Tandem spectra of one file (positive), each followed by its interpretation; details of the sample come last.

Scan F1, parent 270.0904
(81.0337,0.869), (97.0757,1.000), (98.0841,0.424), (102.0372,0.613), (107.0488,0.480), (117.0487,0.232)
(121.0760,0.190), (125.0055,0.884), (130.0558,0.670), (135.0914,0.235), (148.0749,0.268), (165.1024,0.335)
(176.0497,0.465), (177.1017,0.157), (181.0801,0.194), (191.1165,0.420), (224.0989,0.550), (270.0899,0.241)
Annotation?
Low-mass fragments fit 165.1024 C9H13N2O+, 135.0914 C8H11N2+, 121.0760 C7H9N2+, 107.0488 C7H7O+, 97.0757 C5H9N2+, 81.0337 C5H5O+. Retention time: 5.2 min.

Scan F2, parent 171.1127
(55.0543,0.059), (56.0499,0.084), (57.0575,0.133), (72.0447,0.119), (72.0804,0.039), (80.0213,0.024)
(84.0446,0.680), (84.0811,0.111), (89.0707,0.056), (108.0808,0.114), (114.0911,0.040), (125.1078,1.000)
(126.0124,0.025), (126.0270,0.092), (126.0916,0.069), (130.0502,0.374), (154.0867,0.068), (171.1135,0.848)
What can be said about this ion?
Low-mass fragments fit 154.0867 C8H12NO2+, 126.0916 C7H12NO+, 125.1078 C7H13N2+, 108.0808 C7H10N+, 89.0707 C3H9N2O+, 84.0811 C5H10N+, 84.0446 C4H6NO+, 72.0447 C3H6NO+, 56.0499 C3H6N+, 55.0543 C4H7+. Often a marker: 84.0446 (glutamate or glutamine fragment); isomers are possible. Retention time: 5.2 min.

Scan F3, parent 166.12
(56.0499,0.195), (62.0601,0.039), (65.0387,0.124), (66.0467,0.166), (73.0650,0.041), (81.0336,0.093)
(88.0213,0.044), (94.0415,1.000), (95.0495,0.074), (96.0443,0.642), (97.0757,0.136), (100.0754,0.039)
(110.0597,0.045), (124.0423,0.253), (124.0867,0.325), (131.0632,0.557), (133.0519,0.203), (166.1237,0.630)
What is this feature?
Low-mass fragments fit 124.0867 C6H10N3+, 97.0757 C5H9N2+, 56.0499 C3H6N+. Retention time: 5.2 min.

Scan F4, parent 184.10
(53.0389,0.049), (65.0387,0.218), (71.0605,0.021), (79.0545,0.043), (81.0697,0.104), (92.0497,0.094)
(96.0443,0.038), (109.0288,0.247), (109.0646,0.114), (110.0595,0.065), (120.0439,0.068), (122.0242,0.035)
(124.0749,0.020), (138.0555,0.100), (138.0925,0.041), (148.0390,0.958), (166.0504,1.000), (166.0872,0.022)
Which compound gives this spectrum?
Not annotated. Retention time: 5.2 min.

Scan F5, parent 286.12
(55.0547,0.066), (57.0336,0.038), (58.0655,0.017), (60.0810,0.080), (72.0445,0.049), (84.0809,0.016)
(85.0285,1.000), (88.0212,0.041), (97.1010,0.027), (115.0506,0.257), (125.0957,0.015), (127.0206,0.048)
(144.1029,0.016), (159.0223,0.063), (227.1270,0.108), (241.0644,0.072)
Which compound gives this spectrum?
Low-mass fragments fit 115.0506 C4H7N2O2+, 85.0285 C4H5O2+, 60.0810 C3H10N+, 55.0547 C4H7+. Often a marker: 85.0285 (the acylcarnitine marker); isomers are possible. Retention time: 5.3 min.

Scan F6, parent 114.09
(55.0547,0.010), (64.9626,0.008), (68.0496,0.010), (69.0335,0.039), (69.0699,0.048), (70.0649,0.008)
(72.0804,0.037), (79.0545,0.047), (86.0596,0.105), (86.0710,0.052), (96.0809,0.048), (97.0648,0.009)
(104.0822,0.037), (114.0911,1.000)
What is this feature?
Low-mass fragments fit 97.0648 C6H9O+, 96.0809 C6H10N+, 86.0710 C3H8N3+, 86.0596 C4H8NO+, 72.0804 C4H10N+, 70.0649 C4H8N+, 69.0699 C5H9+, 69.0335 C4H5O+, 68.0496 C4H6N+, 55.0547 C4H7+. Retention time: 5.3 min.

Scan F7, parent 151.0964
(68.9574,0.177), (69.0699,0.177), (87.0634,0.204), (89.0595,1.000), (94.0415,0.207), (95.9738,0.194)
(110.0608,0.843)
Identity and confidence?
Low-mass fragments fit 89.0595 C4H9O2+. Often a marker: 89.0595 (polyethylene glycol unit); isomers are possible. Retention time: 5.3 min.

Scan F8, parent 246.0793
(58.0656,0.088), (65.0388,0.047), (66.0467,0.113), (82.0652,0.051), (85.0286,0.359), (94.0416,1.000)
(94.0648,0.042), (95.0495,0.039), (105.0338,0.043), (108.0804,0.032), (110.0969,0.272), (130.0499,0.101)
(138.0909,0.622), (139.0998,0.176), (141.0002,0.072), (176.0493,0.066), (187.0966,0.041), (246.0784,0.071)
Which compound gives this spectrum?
Low-mass fragments fit 130.0499 C5H8NO3+, 110.0969 C7H12N+, 85.0286 C4H5O2+, 82.0652 C5H8N+, 58.0656 C3H8N+. Retention time: 5.3 min.

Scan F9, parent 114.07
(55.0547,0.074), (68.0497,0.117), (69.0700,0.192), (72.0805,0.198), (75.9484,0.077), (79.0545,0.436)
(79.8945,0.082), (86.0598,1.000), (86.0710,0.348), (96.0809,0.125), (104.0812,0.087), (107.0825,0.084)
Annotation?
Unassigned. Retention time: 5.3 min.

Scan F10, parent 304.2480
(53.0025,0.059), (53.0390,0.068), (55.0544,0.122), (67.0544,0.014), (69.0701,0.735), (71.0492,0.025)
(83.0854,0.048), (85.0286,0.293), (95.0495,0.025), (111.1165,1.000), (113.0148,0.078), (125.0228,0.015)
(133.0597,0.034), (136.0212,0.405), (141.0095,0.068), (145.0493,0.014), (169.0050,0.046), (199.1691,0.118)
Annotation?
Low-mass fragments fit 111.1165 C8H15+, 85.0286 C4H5O2+, 69.0701 C5H9+, 55.0544 C4H7+, 53.0390 C4H5+. Retention time: 5.3 min.

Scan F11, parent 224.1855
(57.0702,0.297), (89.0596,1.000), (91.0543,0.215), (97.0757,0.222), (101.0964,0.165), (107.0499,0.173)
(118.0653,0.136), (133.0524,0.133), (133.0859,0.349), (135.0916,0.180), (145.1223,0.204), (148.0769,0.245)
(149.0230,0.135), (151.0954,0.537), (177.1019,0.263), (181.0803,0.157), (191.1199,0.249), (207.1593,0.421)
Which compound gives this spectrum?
Low-mass fragments fit 135.0916 C8H11N2+, 97.0757 C5H9N2+. Retention time: 5.3 min.

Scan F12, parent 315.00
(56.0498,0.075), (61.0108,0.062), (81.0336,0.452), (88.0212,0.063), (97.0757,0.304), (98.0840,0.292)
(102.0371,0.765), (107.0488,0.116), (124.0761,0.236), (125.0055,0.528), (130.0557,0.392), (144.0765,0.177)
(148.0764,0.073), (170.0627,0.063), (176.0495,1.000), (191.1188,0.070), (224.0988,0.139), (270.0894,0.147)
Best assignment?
Low-mass fragments fit 107.0488 C7H7O+, 97.0757 C5H9N2+, 81.0336 C5H5O+, 56.0498 C3H6N+. Retention time: 5.3 min.

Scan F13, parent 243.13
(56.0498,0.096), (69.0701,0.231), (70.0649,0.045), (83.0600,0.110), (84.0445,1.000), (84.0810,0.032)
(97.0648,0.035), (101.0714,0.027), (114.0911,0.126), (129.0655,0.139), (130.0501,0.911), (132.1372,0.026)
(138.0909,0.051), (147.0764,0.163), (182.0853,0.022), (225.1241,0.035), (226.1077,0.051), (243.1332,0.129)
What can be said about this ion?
Low-mass fragments fit 147.0764 C5H11N2O3+, 114.0911 C6H12NO+, 69.0701 C5H9+, 56.0498 C3H6N+. Retention time: 5.3 min.

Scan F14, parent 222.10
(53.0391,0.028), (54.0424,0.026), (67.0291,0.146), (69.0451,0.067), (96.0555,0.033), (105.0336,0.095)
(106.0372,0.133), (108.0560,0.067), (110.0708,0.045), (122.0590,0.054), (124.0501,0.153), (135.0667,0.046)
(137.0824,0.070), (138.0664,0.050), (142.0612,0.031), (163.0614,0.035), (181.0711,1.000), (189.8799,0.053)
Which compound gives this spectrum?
Low-mass fragments fit 137.0824 C6H9N4+, 124.0501 C5H6N3O+, 108.0560 C5H6N3+, 69.0451 C3H5N2+, 67.0291 C3H3N2+. Retention time: 5.3 min.

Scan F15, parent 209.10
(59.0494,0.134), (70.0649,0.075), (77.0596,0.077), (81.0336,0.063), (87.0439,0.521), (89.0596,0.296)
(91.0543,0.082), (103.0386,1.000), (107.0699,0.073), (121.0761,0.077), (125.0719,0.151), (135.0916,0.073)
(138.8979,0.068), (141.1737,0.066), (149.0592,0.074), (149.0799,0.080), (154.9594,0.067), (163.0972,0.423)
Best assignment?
Low-mass fragments fit 135.0916 C8H11N2+, 107.0699 C4H11O3+, 103.0386 C4H7O3+, 91.0543 C7H7+, 89.0596 C4H9O2+, 87.0439 C4H7O2+, 81.0336 C5H5O+, 77.0596 C3H9O2+, 70.0649 C4H8N+, 59.0494 C3H7O+. Often a marker: 89.0596 (polyethylene glycol unit); isomers are possible. Retention time: 5.3 min.

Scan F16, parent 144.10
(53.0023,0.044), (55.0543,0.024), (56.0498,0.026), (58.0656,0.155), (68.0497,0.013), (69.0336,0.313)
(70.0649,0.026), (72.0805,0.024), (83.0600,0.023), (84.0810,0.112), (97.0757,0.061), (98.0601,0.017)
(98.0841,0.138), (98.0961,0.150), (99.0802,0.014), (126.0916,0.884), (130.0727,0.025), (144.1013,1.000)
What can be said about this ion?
Low-mass fragments fit 98.0961 C6H12N+, 97.0757 C5H9N2+. Retention time: 5.3 min.

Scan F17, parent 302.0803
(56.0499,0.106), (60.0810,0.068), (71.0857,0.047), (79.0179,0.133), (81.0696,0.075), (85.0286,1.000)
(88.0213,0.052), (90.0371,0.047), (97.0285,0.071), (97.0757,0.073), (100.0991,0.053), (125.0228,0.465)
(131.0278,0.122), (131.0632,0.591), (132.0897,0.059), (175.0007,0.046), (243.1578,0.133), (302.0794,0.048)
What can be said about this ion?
Low-mass fragments fit 97.0757 C5H9N2+, 97.0285 C5H5O2+, 85.0286 C4H5O2+, 81.0696 C6H9+, 79.0179 C5H3O+, 60.0810 C3H10N+, 56.0499 C3H6N+. Often a marker: 85.0286 (the acylcarnitine marker); isomers are possible. Retention time: 5.4 min.

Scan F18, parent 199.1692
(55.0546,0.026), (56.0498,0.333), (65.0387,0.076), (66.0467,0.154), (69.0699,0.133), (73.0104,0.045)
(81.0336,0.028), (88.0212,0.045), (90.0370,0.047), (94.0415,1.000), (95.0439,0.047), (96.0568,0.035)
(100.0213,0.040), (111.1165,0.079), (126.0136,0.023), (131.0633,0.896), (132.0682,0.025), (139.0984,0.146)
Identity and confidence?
Low-mass fragments fit 111.1165 C8H15+, 69.0699 C5H9+. Retention time: 5.4 min.

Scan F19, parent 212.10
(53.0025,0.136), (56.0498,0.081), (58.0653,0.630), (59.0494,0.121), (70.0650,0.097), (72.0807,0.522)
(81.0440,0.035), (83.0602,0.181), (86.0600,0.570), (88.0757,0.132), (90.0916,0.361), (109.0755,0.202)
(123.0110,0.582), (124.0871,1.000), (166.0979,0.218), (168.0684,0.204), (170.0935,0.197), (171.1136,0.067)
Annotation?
Low-mass fragments fit 90.0916 C4H12NO+, 88.0757 C4H10NO+, 86.0600 C4H8NO+, 83.0602 C4H7N2+, 72.0807 C4H10N+, 70.0650 C4H8N+, 59.0494 C3H7O+, 58.0653 C3H8N+, 56.0498 C3H6N+. Retention time: 5.4 min.

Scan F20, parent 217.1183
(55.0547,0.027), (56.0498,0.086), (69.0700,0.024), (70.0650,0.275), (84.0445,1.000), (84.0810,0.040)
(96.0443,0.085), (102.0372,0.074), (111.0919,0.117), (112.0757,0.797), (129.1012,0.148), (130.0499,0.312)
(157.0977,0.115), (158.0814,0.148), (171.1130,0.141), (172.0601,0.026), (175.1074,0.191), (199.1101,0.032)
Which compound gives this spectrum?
Low-mass fragments fit 171.1130 C8H15N2O2+, 158.0814 C7H12NO3+, 157.0977 C7H13N2O2+, 130.0499 C5H8NO3+, 112.0757 C6H10NO+, 111.0919 C6H11N2+, 96.0443 C5H6NO+, 84.0445 C4H6NO+, 70.0650 C4H8N+, 56.0498 C3H6N+. Often a marker: 84.0445 (glutamate or glutamine fragment), 70.0650 (proline immonium); isomers are possible. Retention time: 5.4 min.

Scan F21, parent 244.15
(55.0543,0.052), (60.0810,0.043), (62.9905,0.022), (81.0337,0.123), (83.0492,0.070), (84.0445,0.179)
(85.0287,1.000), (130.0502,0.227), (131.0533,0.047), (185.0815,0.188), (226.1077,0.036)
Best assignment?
Unknown. Retention time: 5.4 min.

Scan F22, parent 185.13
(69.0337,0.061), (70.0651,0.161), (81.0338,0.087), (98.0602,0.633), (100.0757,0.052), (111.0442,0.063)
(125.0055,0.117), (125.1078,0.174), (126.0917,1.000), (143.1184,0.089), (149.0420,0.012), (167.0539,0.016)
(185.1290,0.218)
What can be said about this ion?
Low-mass fragments fit 143.1184 C7H15N2O+, 126.0917 C7H12NO+, 125.1078 C7H13N2+, 111.0442 C6H7O2+, 100.0757 C5H10NO+, 98.0602 C5H8NO+, 81.0338 C5H5O+, 70.0651 C4H8N+, 69.0337 C4H5O+. Often a marker: 70.0651 (proline immonium); isomers are possible. Retention time: 5.4 min.

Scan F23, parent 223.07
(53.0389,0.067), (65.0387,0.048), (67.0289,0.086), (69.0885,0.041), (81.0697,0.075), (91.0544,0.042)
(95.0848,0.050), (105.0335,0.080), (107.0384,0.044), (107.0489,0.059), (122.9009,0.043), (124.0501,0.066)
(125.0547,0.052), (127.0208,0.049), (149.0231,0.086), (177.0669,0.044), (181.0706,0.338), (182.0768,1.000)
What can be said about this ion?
Low-mass fragments fit 149.0231 C8H5O3+, 107.0489 C7H7O+, 81.0697 C6H9+, 67.0289 C3H3N2+, 53.0389 C4H5+. Retention time: 5.4 min.

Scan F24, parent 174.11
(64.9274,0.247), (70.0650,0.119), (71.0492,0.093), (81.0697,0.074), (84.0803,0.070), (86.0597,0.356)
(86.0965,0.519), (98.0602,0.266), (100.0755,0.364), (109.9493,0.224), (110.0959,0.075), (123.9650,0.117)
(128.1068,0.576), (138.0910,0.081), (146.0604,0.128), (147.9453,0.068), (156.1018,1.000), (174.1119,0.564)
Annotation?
Low-mass fragments fit 110.0959 C7H12N+, 100.0755 C5H10NO+, 98.0602 C5H8NO+. Retention time: 5.4 min.

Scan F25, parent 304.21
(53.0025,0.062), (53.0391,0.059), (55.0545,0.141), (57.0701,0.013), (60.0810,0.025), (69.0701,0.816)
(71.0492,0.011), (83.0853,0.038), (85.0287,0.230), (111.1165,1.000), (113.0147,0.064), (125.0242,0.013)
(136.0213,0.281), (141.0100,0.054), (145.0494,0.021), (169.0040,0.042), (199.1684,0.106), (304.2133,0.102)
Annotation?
Low-mass fragments fit 111.1165 C8H15+, 85.0287 C4H5O2+, 69.0701 C5H9+, 55.0545 C4H7+, 53.0391 C4H5+. Often a marker: 85.0287 (the acylcarnitine marker); isomers are possible. Retention time: 5.4 min.

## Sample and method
Sample origin: Homo sapiens
Mass spectrometer: Q Exactive
Clinical group: resistant hypertension patients
Method: pHILIC, Q Exactive, positive mode MS/MS
Material: urine
Smoking: NonSmoker
Extract: chloroform/methanol/water (1:3:1)
Dataset: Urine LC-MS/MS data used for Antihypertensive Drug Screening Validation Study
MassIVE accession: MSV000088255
